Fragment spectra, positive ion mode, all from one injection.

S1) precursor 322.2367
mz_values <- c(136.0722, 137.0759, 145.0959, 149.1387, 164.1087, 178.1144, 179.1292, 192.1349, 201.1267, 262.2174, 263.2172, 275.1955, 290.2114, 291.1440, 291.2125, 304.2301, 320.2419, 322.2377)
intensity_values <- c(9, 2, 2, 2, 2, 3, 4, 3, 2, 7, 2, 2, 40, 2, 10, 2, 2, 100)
label <- c(NA, NA, NA, NA, NA, NA, NA, NA, NA, "C17H28NO+ loss of C2H4O2", NA, NA, "C18H28NO2+ loss of CH4O", NA, NA, NA, NA, "precursor")
What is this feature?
Best ion formula, uncertain: C19H32NO3+. This scan alone may not settle the call. (p = 0.77). RT 4.5 min.

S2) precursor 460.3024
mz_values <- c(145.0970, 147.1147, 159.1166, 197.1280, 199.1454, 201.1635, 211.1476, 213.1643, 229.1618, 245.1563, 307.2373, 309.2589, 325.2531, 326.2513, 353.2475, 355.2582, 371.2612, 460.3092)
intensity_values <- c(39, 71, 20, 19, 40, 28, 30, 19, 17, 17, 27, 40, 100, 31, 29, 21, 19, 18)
label <- c(NA, "C11H15+", "C12H15+", NA, "C15H19+", "C15H21+", "C16H19+", "C16H21+", NA, NA, "C23H31+ loss of C4H11NO5", "C23H33+ loss of C4H9NO5", "C23H33O+ loss of C4H9NO4", NA, "C24H33O2+ loss of C3H9NO3", "C24H35O2+ loss of C3H7NO3", NA, NA)
Identity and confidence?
Best ion formula, uncertain: C27H42NO5+. Likely class: Steroids and steroid derivatives. (p = 0.53). RT 5.3 min.

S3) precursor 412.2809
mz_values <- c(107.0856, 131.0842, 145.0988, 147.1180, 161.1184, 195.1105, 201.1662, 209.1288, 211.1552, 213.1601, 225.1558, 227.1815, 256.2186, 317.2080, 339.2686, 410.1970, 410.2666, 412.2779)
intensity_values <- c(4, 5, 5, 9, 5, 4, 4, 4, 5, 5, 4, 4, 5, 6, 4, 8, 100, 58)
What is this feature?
Best ion formula, uncertain: C26H38NO3+. This scan alone may not settle the call. RT 4.9 min.

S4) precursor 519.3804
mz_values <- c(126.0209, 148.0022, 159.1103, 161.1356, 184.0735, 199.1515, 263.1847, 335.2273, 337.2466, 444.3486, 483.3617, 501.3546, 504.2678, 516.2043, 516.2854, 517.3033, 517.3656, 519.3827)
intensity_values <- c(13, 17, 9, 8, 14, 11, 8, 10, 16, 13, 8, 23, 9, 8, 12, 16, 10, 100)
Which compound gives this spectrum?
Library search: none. No formula scored well. Neutral losses: C2H5NO2 to 444.3486. RT 4.1 min.

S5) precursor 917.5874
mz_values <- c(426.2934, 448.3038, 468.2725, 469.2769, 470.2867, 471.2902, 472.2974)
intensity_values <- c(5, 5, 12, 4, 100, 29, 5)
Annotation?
Best ion formula, uncertain: C52H82N2NaO10+. (p = 0.72). RT 4.8 min.

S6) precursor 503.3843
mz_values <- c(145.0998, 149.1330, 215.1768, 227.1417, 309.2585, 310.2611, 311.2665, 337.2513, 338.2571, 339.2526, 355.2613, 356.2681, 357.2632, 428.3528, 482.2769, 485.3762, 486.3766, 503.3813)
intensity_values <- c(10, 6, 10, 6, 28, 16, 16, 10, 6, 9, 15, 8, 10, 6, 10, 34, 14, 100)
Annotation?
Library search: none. No formula scored well. Neutral losses: C2H5NO2 to 428.3528. By mass alone: 149.1330 C11H17+. RT 4.5 min.

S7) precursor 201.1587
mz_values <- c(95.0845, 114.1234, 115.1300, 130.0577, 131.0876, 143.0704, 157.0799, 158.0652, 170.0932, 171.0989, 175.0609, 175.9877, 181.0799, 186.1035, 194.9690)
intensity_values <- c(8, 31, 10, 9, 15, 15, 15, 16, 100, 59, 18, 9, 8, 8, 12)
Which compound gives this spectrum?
Best ion formula, uncertain: C10H21N2O2+. This scan alone may not settle the call. RT 3.9 min.

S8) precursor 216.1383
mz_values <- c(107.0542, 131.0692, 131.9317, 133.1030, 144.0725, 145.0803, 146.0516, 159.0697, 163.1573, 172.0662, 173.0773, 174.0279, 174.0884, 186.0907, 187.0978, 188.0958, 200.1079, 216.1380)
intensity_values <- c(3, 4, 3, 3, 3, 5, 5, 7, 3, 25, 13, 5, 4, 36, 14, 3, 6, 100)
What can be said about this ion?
Ion C14H18NO+, likely [M+H]+ of C14H17NO; structure open. RT 3.9 min.

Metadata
Source given for the study: animalia
Instrument: maXis
Preparation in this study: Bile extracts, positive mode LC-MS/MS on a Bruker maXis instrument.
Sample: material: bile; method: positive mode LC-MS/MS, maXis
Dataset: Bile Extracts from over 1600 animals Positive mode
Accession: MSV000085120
